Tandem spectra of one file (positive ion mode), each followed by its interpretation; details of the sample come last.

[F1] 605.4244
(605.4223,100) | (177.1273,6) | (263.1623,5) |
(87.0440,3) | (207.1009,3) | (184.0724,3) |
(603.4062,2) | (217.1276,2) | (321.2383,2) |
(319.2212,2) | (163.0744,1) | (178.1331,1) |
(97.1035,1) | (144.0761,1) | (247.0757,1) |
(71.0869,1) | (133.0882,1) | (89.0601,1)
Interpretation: Small ions: 144.0761 C5H10N3O2+, 89.0601 C4H9O2+, 87.0440 C4H7O2+. RT 9.6 min.

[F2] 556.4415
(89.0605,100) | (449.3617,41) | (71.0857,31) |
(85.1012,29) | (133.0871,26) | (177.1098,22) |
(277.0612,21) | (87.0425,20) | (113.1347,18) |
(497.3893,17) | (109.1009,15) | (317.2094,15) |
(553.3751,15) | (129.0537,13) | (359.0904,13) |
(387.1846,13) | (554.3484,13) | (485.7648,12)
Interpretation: Likely formula C28H58O9 ([M+NH4]+, ion C28H62NO9+). Much of the strong signal is not assigned to this ion. RT 9.7 min.

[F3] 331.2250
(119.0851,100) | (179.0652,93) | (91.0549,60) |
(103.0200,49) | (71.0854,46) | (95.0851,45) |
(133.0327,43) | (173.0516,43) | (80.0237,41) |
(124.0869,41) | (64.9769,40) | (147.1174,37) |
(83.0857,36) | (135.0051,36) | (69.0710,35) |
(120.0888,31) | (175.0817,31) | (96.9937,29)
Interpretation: Small ions: 147.1174 C11H15+, 119.0851 C9H11+, 95.0851 C7H11+, 91.0549 C7H7+, 83.0857 C6H11+, 80.0237 C3H2N3+, 71.0854 C5H11+. RT 9.5 min.

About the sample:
Sample origin: Pseudomonas psychrophila
Preparation in this study: Culture on 10% cheese curd agar 3 days, acetonitrile extraction with sonication 1 h, dried, redissolved in methanol; UPLC C18, water/ACN 0.1% formic acid gradient 10-100% B; Bruker compact or Impact II qTOF.
Sample: medium: 10% cheese curd agar; strain: JB418; extract: acetonitrile; method: Bruker Impact II qTOF, 100% methanol
Title: 20200311 Pseudomonas psychrophila sp JB418 MS2
